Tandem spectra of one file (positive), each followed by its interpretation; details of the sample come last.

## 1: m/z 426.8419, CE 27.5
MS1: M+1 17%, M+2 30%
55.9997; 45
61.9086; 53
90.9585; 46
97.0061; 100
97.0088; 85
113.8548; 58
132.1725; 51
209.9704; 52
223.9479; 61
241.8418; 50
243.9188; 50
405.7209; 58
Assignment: Reads as inorganic or metal-containing ion. Confidence 0.65. Retention 0.7 min.

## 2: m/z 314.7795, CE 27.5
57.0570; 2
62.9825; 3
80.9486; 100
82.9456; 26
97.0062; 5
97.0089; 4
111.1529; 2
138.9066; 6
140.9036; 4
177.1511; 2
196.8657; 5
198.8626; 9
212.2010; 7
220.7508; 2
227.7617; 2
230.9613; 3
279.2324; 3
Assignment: Reads as inorganic or metal-containing ion. Confidence 0.80. The spectrum may be mixed. Retention 1.0 min.

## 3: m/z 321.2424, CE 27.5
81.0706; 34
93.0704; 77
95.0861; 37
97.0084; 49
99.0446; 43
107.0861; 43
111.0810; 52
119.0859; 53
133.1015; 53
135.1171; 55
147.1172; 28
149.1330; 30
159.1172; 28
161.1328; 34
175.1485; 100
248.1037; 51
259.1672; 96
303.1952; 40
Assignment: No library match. Formula: undetermined. Fragments with one fitting formula: 161.1328 C12H17+, 159.1172 C12H15+, 149.1330 C11H17+, 147.1172 C11H15+, 135.1171 C10H15+, 133.1015 C10H13+, 119.0859 C9H11+, 111.0810 C7H11O+, 107.0861 C8H11+, 99.0446 C5H7O2+, 95.0861 C7H11+, 93.0704 C7H9+. The spectrum may be mixed. Retention 1.0 min.

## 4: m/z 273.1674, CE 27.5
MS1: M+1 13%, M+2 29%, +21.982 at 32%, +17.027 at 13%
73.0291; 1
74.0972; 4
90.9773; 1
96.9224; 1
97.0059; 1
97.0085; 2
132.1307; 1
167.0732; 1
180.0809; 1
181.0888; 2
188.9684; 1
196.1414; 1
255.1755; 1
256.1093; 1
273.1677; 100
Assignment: The ion is C12H26NaO5+. This ion alone may not settle the call. Retention 1.0 min.

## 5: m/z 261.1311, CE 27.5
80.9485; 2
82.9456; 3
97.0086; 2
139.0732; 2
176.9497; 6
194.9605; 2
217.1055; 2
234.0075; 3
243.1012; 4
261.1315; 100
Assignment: The ion is C10H22NaO6+. This scan alone may not settle the call. The spectrum may be mixed. Retention 1.0 min.

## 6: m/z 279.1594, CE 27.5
57.0708; 15 C4H9+
59.0499; 1
66.0130; 1
80.9485; 14
82.9456; 100
90.9773; 16
93.9325; 1
97.0066; 4
99.9015; 1
122.8960; 1
142.9004; 1
143.0082; 2
149.0237; 98 C8H5O3+
157.1707; 2
167.0340; 4 C8H7O4+
191.0710; 10 C11H11O3+
200.1459; 2
209.0812; 16 C11H13O4+
Assignment: Ion C16H23O4+, likely [M+H]+ of C16H22O4; structure open. Likely class: Benzene and substituted derivatives. Confidence 0.76. The spectrum may be mixed. Retention 0.7 min.
Candidates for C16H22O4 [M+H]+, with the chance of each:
Diisobutyl phthalate, CC(C)COC(=O)c1ccccc1C(=O)OCC(C)C 0.13
other 0.87

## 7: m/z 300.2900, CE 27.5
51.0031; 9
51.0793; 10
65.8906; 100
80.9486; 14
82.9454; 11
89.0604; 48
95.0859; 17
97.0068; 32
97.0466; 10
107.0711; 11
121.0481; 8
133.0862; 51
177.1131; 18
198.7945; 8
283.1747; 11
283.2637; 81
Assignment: Ion formula probably C18H38NO2+. Much of the strong signal is not assigned to this ion. The spectrum may be mixed. Retention 0.7 min.

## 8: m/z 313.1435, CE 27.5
57.0707; 2
59.0500; 3
80.9486; 44
91.0549; 100 C7H7+
97.0083; 6
138.9067; 4
149.0236; 32 C8H5O3+
159.0210; 6
181.0841; 2
191.0706; 4 C11H11O3+
196.8655; 4
209.0810; 4
215.0836; 4
269.2052; 2
271.1512; 2
275.1410; 2
281.1357; 2
313.1431; 3 C19H21O4+ precursor
Assignment: [M+H]+ of C19H20O4; a weak lead is Benzyl butyl phthalate, CCCCOC(=O)c1ccccc1C(=O)OCc1ccccc1 or something close to it. Likely class: Benzene and substituted derivatives. This scan alone may not settle the call. Confidence 0.56. The spectrum may be mixed. Retention 1.0 min.
Candidates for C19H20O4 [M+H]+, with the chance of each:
Benzyl butyl phthalate, CCCCOC(=O)c1ccccc1C(=O)OCc1ccccc1 0.35
other 0.65

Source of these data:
Organism or sample type: Homo sapiens
Mass spectrometer: Thermo Q Exactive Orbitrap
Preparation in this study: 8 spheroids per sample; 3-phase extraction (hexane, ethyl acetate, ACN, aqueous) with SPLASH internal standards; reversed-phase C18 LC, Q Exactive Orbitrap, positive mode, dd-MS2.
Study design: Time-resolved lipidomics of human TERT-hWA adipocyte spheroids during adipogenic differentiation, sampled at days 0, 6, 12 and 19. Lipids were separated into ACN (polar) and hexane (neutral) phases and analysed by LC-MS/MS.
Extract: ACN phase
Method: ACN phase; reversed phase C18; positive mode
Time: day 6
Strain: TERT-hWA
Material: Adipocyte spheroids
Treatment: adipogenic differentiation cocktail
Study: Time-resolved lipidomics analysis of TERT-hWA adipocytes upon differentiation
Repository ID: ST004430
